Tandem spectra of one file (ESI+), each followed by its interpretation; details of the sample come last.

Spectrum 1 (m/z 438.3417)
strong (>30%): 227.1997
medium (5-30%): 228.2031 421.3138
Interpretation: [M+NH4]+ of C22H44O7; probably CCCCCCCCCCCC(=O)OCCOCCOCCOCCOCCO or a near isomer. Estimated probability 0.75. Eluted at 6.4 min.
Possible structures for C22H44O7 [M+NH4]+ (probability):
  CCCCCCCCCCCC(=O)OCCOCCOCCOCCOCCO (0.75)
  other (0.25)
Assigned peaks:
  421.3138 C22H45O7+ (NH3 lost)
  227.1997 C14H27O2+

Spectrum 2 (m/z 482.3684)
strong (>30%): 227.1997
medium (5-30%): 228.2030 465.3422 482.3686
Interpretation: [M+NH4]+ of C24H48O8; probably CCCCCCCCCCCC(=O)OCCOCCOCCOCCOCCOCCO or a near isomer. Likely class: Fatty Acyls. Estimated probability 0.77. Eluted at 6.4 min.
Possible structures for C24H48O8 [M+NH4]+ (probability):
  CCCCCCCCCCCC(=O)OCCOCCOCCOCCOCCOCCO (0.77)
  other (0.23)
Assigned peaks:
  482.3686 precursor
  465.3422 C24H49O8+ (NH3 lost)
  227.1997 C14H27O2+

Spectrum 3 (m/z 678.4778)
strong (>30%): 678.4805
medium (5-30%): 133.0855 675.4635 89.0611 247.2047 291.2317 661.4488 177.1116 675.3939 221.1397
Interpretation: Tentatively CCCCCCCCCc1ccc(OCCOCCOCCOCCOCCOCCOCCOCCOCCOCCO)cc1 or a related isomer (C35H64O11, [M+NH4]+). Estimated probability 0.50. Eluted at 6.4 min.
Possible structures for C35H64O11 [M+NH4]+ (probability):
  CCCCCCCCCc1ccc(OCCOCCOCCOCCOCCOCCOCCOCCOCCOCCO)cc1 (0.26)
  CCCCCCC(C)(C)c1ccc(OCCOCCOCCOCCOCCOCCOCCOCCOCCOCCO)cc1 (0.19)
  other (0.55)
Assigned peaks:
  678.4805 precursor
  661.4488 C35H65O11+ (NH3 lost)
  291.2317 C19H31O2+
  247.2047 C17H27O+
  221.1397 C13H19NO2+•

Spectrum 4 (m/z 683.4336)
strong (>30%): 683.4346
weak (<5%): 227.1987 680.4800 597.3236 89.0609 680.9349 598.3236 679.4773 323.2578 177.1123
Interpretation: Ion formula probably C35H64NaO11+. Another ion of the same compound would help confirm this. Eluted at 6.4 min.

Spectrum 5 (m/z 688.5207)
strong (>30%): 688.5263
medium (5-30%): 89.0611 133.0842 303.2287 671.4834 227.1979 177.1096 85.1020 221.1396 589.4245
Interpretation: Small ions: 85.1020 C6H13+. No confident formula. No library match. Eluted at 6.6 min.

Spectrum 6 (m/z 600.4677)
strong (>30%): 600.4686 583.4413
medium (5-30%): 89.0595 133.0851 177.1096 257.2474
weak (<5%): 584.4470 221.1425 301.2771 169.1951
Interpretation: [M+NH4]+ of C30H62O10; probably Polidocanol, CCCCCCCCCCCCOCCOCCOCCOCCOCCOCCOCCOCCOCCO or a near isomer. Estimated probability 0.77. Eluted at 6.6 min.
Possible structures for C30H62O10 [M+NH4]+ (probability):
  Polidocanol, CCCCCCCCCCCCOCCOCCOCCOCCOCCOCCOCCOCCOCCO (0.77)
  other (0.23)
Assigned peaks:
  600.4686 precursor
  583.4413 C30H63O10+ (NH3 lost)
  257.2474 C16H33O2+
  169.1951 C12H25+
  89.0595 C4H9O2+

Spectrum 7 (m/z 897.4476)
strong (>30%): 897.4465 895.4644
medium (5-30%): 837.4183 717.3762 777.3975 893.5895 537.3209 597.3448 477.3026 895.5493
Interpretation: Ion formula probably C43H70NaO18+. A better scan would help confirm this. Eluted at 6.6 min.

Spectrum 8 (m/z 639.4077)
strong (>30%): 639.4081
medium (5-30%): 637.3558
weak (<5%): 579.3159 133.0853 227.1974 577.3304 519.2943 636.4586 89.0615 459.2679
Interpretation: Composition C33H60NaO10+; not identified further. Another ion of the same compound would help confirm this. Eluted at 6.5 min.

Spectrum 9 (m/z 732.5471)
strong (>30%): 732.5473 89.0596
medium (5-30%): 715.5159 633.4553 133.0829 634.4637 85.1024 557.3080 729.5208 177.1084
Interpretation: Ion C36H78NO13+, likely [M+NH4]+ of C36H74O13; structure open. Eluted at 6.6 min.

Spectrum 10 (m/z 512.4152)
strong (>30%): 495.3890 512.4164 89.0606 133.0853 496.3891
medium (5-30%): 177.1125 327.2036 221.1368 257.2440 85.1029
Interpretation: Tentatively Dodecylheptaglycol, CCCCCCCCCCCCOCCOCCOCCOCCOCCOCCOCCO or a related isomer (C26H54O8, [M+NH4]+). Estimated probability 0.67. Eluted at 6.6 min.
Possible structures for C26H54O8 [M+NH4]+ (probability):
  Dodecylheptaglycol, CCCCCCCCCCCCOCCOCCOCCOCCOCCOCCOCCO (0.67)
  other (0.33)
Assigned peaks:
  512.4164 precursor
  495.3890 C26H55O8+ (NH3 lost)
  221.1368 C10H21O5+
  89.0606 C4H9O2+

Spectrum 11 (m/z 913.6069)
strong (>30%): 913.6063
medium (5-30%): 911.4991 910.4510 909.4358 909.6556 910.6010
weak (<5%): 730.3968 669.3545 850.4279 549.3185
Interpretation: Ion formula probably C44H90NaO17+. Another ion of the same compound would help confirm this. Eluted at 6.5 min.

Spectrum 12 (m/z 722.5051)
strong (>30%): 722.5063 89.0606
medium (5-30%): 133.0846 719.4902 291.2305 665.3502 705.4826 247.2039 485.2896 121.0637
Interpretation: Composition C37H72NO12+; not identified further. Eluted at 6.4 min.

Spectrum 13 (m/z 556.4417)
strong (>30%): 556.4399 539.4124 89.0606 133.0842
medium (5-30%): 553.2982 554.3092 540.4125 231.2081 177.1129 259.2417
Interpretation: Composition C28H62NO9+; not identified further. A better scan would help confirm this. Eluted at 6.6 min.

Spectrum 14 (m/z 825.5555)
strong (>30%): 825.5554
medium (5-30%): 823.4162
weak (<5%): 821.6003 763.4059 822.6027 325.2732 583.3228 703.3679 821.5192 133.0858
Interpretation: Ion formula probably C40H82NaO15+. Another ion of the same compound would help confirm this. Eluted at 6.6 min.

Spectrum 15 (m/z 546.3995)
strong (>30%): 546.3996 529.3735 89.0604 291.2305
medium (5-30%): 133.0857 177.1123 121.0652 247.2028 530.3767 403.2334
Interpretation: Tentatively CCCCCCCCCc1ccc(OCCOCCOCCOCCOCCOCCOCCO)cc1 or a related isomer (C29H52O8, [M+NH4]+). Estimated probability 0.52. Eluted at 6.5 min.
Possible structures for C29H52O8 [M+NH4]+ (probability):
  CCCCCCC(C)(C)c1ccc(OCCOCCOCCOCCOCCOCCOCCO)cc1 (0.21)
  CCCCCCCCCc1ccc(OCCOCCOCCOCCOCCOCCOCCO)cc1 (0.12)
  other (0.67)
Assigned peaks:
  546.3996 precursor
  529.3735 C29H53O8+ (NH3 lost)
  403.2334 C20H35O8+ (C9H21N lost)
  291.2305 C19H31O2+
  121.0652 C8H9O+

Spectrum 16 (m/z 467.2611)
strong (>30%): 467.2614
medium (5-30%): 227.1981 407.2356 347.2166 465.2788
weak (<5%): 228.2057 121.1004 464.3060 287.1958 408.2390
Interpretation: Ion formula probably C23H40NaO8+. A better scan would help confirm this. Eluted at 6.4 min.

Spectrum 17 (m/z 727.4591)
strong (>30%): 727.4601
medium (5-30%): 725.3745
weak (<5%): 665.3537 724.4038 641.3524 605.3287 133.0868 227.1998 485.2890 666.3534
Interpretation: Composition C37H68NaO12+; not identified further. Another ion of the same compound would help confirm this. Eluted at 6.4 min.

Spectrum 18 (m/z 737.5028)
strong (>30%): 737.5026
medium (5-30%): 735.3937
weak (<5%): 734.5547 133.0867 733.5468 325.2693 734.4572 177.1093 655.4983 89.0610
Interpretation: Ion formula probably C36H74NaO13+. Eluted at 6.6 min.

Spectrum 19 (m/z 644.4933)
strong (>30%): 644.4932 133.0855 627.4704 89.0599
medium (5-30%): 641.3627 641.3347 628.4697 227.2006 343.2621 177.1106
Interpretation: [M+NH4]+ of C32H66O11; probably CCCCCCCCCCCCOCCOCCOCCOCCOCCOCCOCCOCCOCCOCCO or a near isomer. Estimated probability 0.71. Eluted at 6.6 min.
Possible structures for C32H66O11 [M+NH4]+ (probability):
  CCCCCCCCCCCCOCCOCCOCCOCCOCCOCCOCCOCCOCCOCCO (0.71)
  other (0.29)
Assigned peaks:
  644.4932 precursor
  627.4704 C32H67O11+ (NH3 lost)
  343.2621 C23H35O2+
  227.2006 C14H27O2+
  89.0599 C4H9O2+

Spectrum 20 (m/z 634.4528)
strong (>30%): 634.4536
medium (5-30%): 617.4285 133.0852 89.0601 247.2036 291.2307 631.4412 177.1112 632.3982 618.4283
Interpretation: Tentatively Nonoxynol-9, CCCCCCCCCc1ccc(OCCOCCOCCOCCOCCOCCOCCOCCOCCO)cc1 (C33H60O10, [M+NH4]+). Estimated probability 0.65. Eluted at 6.4 min.
Possible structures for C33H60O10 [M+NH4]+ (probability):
  Nonoxynol-9, CCCCCCCCCc1ccc(OCCOCCOCCOCCOCCOCCOCCOCCOCCO)cc1 (0.65)
  CCC(C)CC(C)(CC)c1ccc(OCCOCCOCCOCCOCCOCCOCCOCCOCCO)cc1 (0.05)
  CCC(C)CCC(CC)c1ccc(OCCOCCOCCOCCOCCOCCOCCOCCOCCO)cc1 (0.05)
  CCCCCCC(C)(C)c1ccc(OCCOCCOCCOCCOCCOCCOCCOCCOCCO)cc1 (0.03)
  other (0.22)
Assigned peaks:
  634.4536 precursor
  617.4285 C33H61O10+ (NH3 lost)
  291.2307 C19H31O2+
  247.2036 C17H27O+
  89.0601 C4H9O2+

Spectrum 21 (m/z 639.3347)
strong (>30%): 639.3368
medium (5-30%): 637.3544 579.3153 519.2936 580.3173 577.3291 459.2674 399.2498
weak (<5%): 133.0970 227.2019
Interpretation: Ion formula probably C31H52NaO12+. A better scan would help confirm this. Estimated probability 0.79. Eluted at 6.5 min.
Assigned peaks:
  639.3368 precursor
  399.2498 C23H36NaO4+

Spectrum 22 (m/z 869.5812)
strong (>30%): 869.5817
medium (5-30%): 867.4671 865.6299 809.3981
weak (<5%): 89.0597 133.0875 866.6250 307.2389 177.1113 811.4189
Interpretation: Ion formula probably C42H86NaO16+. Another ion of the same compound would help confirm this. Eluted at 6.5 min.

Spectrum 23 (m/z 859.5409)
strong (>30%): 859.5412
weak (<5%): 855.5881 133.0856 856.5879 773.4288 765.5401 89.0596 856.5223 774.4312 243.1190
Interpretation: Ion formula probably C43H80NaO15+. Another ion of the same compound would help confirm this. Eluted at 6.4 min.

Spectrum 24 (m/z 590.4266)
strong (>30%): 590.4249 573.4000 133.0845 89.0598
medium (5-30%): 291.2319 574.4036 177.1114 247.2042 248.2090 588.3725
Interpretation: Ion C31H60NO9+, likely [M+NH4]+ of C31H56O9; structure open. Estimated probability 0.76. Eluted at 6.5 min.
Possible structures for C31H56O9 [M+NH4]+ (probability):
  CCCCCCC(C)(C)c1ccc(OCCOCCOCCOCCOCCOCCOCCOCCO)cc1 (0.19)
  CCCCCCCCCc1ccc(OCCOCCOCCOCCOCCOCCOCCOCCO)cc1 (0.18)
  other (0.63)
Assigned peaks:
  590.4249 precursor
  573.4000 C31H57O9+ (NH3 lost)
  291.2319 C19H31O2+
  247.2042 C17H27O+

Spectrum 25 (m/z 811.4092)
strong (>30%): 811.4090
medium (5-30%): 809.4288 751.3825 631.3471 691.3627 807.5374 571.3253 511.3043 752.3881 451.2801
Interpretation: Ion formula probably C39H64NaO16+. A better scan would help confirm this. Estimated probability 0.81. Eluted at 6.5 min.
Assigned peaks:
  811.4090 precursor
  751.3825 C37H60NaO14+ (C2H4O2 lost)
  691.3627 C35H56NaO12+ (C4H8O4 lost)
  631.3471 C33H52NaO10+ (C6H12O6 lost)
  571.3253 C31H48NaO8+
  511.3043 C29H44NaO6+
  451.2801 C27H40NaO4+

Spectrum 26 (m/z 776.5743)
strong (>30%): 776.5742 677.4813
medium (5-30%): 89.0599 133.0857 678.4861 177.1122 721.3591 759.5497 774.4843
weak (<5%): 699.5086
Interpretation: Tentatively CCCCCCCCCCCCOCCOCCOCCOCCOCCOCCOCCOCCOCCOCCOCCOCCOCCO or a related isomer (C38H78O14, [M+NH4]+). A better scan would help confirm this. Estimated probability 0.65. Eluted at 6.6 min.
Possible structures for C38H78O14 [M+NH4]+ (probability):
  CCCCCCCCCCCCOCCOCCOCCOCCOCCOCCOCCOCCOCCOCCOCCOCCOCCO (0.65)
  other (0.35)
Assigned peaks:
  776.5742 precursor
  759.5497 C38H79O14+ (NH3 lost)
  677.4813 C36H69O11+ (C2H13NO3 lost)
  89.0599 C4H9O2+

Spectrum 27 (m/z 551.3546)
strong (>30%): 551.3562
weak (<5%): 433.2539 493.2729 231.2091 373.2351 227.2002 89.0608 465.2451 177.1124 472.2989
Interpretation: Ion C29H52NaO8+, likely [M+Na]+ of C29H52O8; structure open. Another ion of the same compound would help confirm this. Estimated probability 0.88. Eluted at 6.5 min.
Assigned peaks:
  551.3562 precursor
  465.2451 C23H38NaO8+ (C6H14 lost)
  433.2539 C23H38NaO6+ (C6H14O2 lost)
  373.2351 C21H34NaO4+ (C8H18O4 lost)
  227.2002 C14H27O2+

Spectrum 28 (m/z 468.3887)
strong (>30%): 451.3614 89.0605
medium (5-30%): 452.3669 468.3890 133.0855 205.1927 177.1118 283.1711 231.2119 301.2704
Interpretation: Ion C24H54NO7+, likely [M+NH4]+ of C24H50O7; structure open. A better scan would help confirm this. Estimated probability 0.70. Eluted at 6.7 min.
Possible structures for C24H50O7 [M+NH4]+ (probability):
  Hexaethylene glycol monododecyl ether, CCCCCCCCCCCCOCCOCCOCCOCCOCCOCCO (0.27)
  other (0.73)
Assigned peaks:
  468.3890 precursor
  451.3614 C24H51O7+ (NH3 lost)

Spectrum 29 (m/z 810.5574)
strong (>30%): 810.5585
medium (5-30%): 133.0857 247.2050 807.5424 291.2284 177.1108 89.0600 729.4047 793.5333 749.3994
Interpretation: Ion C41H80NO14+, likely [M+NH4]+ of C41H76O14; structure open. Estimated probability 0.74. Eluted at 6.4 min.
Possible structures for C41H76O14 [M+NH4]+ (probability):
  CCCCCCCCCc1ccc(OCCOCCOCCOCCOCCOCCOCCOCCOCCOCCOCCOCCOCCO)cc1 (0.47)
  other (0.53)
Assigned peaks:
  810.5585 precursor
  793.5333 C41H77O14+ (NH3 lost)
  247.2050 C17H27O+
  89.0600 C4H9O2+

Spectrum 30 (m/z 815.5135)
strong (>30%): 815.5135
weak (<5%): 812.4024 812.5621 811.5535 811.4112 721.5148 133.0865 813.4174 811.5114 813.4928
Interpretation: Ion formula probably C41H76NaO14+. Another ion of the same compound would help confirm this. Eluted at 6.4 min.

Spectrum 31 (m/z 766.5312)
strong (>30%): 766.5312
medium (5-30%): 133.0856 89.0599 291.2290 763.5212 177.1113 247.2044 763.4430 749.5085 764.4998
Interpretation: Composition C39H76NO13+; not identified further. A better scan would help confirm this. Eluted at 6.4 min.

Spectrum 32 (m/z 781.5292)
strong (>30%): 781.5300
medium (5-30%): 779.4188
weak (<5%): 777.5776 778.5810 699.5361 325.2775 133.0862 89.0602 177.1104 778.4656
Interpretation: Ion formula probably C38H78NaO14+. Another ion of the same compound would help confirm this. Eluted at 6.6 min.

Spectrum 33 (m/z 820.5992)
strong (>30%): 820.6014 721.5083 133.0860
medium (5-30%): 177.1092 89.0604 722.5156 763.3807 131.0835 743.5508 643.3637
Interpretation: Ion formula probably C40H86NO15+. Estimated probability 0.55. Eluted at 6.6 min.
Assigned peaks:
  820.6014 precursor
  743.5508 C38H79O13+ (C2H7NO2 lost)
  721.5083 C38H73O12+ (C2H13NO3 lost)
  89.0604 C4H9O2+

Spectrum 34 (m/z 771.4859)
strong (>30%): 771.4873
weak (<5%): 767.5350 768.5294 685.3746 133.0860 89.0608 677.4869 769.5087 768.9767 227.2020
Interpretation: Ion formula probably C39H72NaO13+. A better scan would help confirm this. Eluted at 6.4 min.

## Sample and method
Organism: Homo sapiens
Mass spectrometer: maXis
Preparation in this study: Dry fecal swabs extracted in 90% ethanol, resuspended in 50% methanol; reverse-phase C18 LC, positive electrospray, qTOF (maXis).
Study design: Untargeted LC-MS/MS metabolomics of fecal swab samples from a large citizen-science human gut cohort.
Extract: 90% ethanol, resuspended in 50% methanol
Material: feces
Project: AmericanGut3K dataset
